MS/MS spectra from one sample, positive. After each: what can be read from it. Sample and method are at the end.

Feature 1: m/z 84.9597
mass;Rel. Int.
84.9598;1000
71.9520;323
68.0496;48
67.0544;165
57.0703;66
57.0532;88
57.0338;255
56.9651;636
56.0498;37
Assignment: Neutral losses: CO to 56.9651. tR 1.1 min.

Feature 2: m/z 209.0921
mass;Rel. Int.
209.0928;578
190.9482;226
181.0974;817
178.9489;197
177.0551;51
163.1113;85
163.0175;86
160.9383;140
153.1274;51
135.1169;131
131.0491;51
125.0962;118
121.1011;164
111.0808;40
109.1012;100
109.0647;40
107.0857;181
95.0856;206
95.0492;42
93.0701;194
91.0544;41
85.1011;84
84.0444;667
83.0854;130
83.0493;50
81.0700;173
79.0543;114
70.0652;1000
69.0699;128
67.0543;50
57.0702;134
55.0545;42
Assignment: Ion formula probably C10H13N2O3+. (p = 0.71). tR 1.1 min.
Peak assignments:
- 209.0928: C10H13N2O3+ (precursor)
- 181.0974: C9H13N2O2+ (loss of CO)
- 131.0491: C9H7O+ (loss of CH6N2O2)
- 125.0962: C8H13O+ (loss of C2N2O2)
- 121.1011: C9H13+ (loss of CN2O3)
- 111.0808: C7H11O+ (loss of C3H2N2O2)
- 109.1012: C8H13+ (loss of C2N2O3)
- 109.0647: C7H9O+ (loss of C3H4N2O2)
- 107.0857: C8H11+ (loss of C2H2N2O3)
- 95.0856: C7H11+ (loss of C3H2N2O3)
- 95.0492: C6H7O+ (loss of C4H6N2O2)
- 93.0701: C7H9+ (loss of C3H4N2O3)
- 91.0544: C7H7+ (loss of C3H6N2O3)
- 84.0444: C4H6NO+ (loss of C6H7NO2)
- 83.0854: C6H11+ (loss of C4H2N2O3)
- 83.0493: C5H7O+ (loss of C5H6N2O2)
- 81.0700: C6H9+ (loss of C4H4N2O3)
- 79.0543: C6H7+ (loss of C4H6N2O3)
- 70.0652: C4H8N+ (loss of C6H5NO3)
- 69.0699: C5H9+ (loss of C5H4N2O3)
- 67.0543: C5H7+ (loss of C5H6N2O3)
- 57.0702: C4H9+ (loss of C6H4N2O3)
- 55.0545: C4H7+ (loss of C6H6N2O3)
Chance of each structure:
- Cyclo(Pro-Glu), O=C(O)CCC1NC(=O)C2CCCN2C1=O as [M+H-H2O]+, p=39%
- 1,7-diazatricyclo[7.3.0.03,7]dodecane-2,6,8-trione, O=C1C2CCC(=O)N2C(=O)C2CCCN12 as [M+H]+, p=7%
- PyroGlu-Pro, O=C1CCC(C(=O)N2CCCC2C(=O)O)N1 as [M+H-H2O]+, p=4%
- something else, p=50%

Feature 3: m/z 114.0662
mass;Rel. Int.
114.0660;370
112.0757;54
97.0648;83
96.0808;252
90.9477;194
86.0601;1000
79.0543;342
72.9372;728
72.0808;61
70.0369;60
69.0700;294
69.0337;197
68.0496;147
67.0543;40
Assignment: Ion formula probably C4H8N3O+. tR 1.1 min.

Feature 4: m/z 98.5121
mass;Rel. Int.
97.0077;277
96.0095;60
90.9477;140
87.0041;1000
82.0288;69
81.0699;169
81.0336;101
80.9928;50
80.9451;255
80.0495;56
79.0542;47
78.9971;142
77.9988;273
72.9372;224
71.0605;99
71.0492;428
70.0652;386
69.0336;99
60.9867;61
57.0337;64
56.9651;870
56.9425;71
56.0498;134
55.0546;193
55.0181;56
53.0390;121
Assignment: Not annotated. tR 1.1 min.

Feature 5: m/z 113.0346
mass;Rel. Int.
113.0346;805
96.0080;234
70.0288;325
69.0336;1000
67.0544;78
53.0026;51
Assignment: Ion formula C4H5N2O2+; adduct and structure open. tR 1.2 min.

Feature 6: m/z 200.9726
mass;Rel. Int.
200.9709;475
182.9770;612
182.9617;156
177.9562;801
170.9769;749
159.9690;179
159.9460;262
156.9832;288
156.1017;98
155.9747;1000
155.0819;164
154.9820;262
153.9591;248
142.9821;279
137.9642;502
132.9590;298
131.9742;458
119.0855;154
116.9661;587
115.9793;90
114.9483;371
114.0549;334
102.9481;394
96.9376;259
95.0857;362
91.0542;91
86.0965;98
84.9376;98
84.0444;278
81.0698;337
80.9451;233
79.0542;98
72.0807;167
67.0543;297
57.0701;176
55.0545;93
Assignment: Likely inorganic or metal-containing ion. (p = 0.80). tR 1.2 min.

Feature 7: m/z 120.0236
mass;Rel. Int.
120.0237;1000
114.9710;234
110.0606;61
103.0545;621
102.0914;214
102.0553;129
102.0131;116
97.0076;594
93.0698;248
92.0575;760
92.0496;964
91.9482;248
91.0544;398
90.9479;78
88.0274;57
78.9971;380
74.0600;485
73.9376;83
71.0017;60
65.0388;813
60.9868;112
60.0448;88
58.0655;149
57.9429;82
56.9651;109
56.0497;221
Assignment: Neutral losses: H2O to 102.0131. Fragments with one fitting formula: 60.0448 C2H6NO+. tR 1.2 min.

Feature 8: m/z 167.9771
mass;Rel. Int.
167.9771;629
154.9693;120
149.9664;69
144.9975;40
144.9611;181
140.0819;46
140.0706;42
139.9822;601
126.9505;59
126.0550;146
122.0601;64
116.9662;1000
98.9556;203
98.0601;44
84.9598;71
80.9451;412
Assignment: Likely inorganic or metal-containing ion. This scan alone may not settle the call. (p = 0.78). tR 1.2 min.

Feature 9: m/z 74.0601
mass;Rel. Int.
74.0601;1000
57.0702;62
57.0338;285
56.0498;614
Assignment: Tentatively Aminoacetone, CC(=O)CN (C3H7NO, [M+H]+). (p = 0.52). tR 1.2 min.
Peak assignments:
- 74.0601: C3H8NO+ (precursor)
- 57.0338: C3H5O+ (loss of NH3)
- 56.0498: C3H6N+ (loss of H2O)
Chance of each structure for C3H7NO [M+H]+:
- Aminoacetone, CC(=O)CN, p=52%
- something else, p=48%

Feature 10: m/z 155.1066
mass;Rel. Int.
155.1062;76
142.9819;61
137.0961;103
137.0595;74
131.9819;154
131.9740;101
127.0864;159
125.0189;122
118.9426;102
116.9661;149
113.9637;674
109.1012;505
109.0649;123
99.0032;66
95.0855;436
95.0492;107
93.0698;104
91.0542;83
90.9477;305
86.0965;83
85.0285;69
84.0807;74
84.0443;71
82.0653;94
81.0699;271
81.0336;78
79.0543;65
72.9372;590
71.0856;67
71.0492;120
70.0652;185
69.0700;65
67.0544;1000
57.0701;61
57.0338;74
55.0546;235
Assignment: Neutral losses: H2O to 137.0961, CH2O2 to 109.1012, C2H6O to 109.0649, C2H4O2 to 95.0855. Fragments with one fitting formula: 137.0961 C9H13O+, 127.0864 C6H11N2O+, 109.1012 C8H13+, 109.0649 C7H9O+, 95.0855 C7H11+, 95.0492 C6H7O+, 93.0698 C7H9+, 86.0965 C5H12N+, 85.0285 C4H5O2+, 84.0807 C5H10N+, 84.0443 C4H6NO+, 82.0653 C5H8N+, 81.0699 C6H9+, 81.0336 C5H5O+, 79.0543 C6H7+, 71.0856 C5H11+, 71.0492 C4H7O+, 69.0700 C5H9+, 67.0544 C5H7+, 57.0701 C4H9+, 57.0338 C3H5O+, 55.0546 C4H7+. tR 1.2 min.

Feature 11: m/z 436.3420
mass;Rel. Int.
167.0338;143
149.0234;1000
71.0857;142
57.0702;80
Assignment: C26H46NO4+; most likely C26H42O4 as [M+NH4]+. No structure assigned. Class: Benzene and substituted derivatives. (p = 0.93). tR 1.2 min.
Peak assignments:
- 167.0338: C8H7O4+
- 149.0234: C8H5O3+
- 71.0857: C5H11+
- 57.0702: C4H9+
Chance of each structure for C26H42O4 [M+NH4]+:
- Dinonyl phthalate, CCCCCCCCCOC(=O)c1ccccc1C(=O)OCCCCCCCCC, p=11%
- Octyl decyl phthalate, CCCCCCCCCCOC(=O)c1ccccc1C(=O)OCCCCCCCC, p=5%
- 1-O-heptyl 2-O-undecyl benzene-1,2-dicarboxylate, CCCCCCCCCCCOC(=O)c1ccccc1C(=O)OCCCCCCC, p=4%
- bis(2-ethylheptyl) benzene-1,2-dicarboxylate, CCCCCC(CC)COC(=O)c1ccccc1C(=O)OCC(CC)CCCCC, p=3%
- something else, p=77%

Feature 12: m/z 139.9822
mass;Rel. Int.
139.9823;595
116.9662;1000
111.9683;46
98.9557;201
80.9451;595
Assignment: Likely inorganic or metal-containing ion. (p = 0.80). tR 1.3 min.

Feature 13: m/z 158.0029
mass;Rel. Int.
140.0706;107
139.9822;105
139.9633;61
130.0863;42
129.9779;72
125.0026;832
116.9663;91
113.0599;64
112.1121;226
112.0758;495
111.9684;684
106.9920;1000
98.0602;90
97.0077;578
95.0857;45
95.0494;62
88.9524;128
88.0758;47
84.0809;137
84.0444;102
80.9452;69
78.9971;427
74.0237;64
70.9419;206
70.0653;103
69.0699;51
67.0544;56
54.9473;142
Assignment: No annotation. tR 1.3 min.

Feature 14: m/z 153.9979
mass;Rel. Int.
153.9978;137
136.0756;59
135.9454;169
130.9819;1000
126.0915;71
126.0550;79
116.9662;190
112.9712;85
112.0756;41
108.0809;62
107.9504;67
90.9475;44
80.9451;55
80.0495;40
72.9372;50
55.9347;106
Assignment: Likely inorganic or metal-containing ion. This scan alone may not settle the call. (p = 0.78). tR 1.3 min.

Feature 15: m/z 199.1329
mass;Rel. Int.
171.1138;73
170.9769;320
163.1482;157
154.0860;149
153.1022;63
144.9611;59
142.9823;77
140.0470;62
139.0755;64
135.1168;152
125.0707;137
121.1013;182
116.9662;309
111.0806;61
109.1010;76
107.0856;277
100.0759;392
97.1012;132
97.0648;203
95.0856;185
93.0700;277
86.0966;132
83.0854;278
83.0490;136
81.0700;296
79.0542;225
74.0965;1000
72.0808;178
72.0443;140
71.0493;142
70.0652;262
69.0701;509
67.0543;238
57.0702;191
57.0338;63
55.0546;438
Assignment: Neutral losses: CH2O2 + H2O to 135.1168. Fragments with one fitting formula: 154.0860 C8H12NO2+, 153.1022 C8H13N2O+, 139.0755 C8H11O2+, 135.1168 C10H15+, 125.0707 C6H9N2O+, 121.1013 C9H13+, 111.0806 C7H11O+, 109.1010 C8H13+, 107.0856 C8H11+, 97.1012 C7H13+, 97.0648 C6H9O+, 95.0856 C7H11+, 93.0700 C7H9+, 83.0854 C6H11+, 83.0490 C5H7O+, 81.0700 C6H9+, 79.0542 C6H7+, 74.0965 C4H12N+, 71.0493 C4H7O+, 69.0701 C5H9+, 67.0543 C5H7+, 57.0702 C4H9+, 57.0338 C3H5O+, 55.0546 C4H7+. tR 1.3 min.

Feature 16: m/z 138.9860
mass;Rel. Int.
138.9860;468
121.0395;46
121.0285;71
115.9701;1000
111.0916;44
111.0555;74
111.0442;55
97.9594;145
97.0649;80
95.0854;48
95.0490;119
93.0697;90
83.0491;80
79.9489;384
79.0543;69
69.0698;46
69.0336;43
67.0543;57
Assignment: Not annotated. tR 1.3 min.

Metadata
Acquired on: Q Exactive
This injection: method: reverse phase C8, positive ESI, Q Exactive Plus, ddMS2; run type: blank
Dataset: Mice GIMap Large-Intestine Positive
Accession: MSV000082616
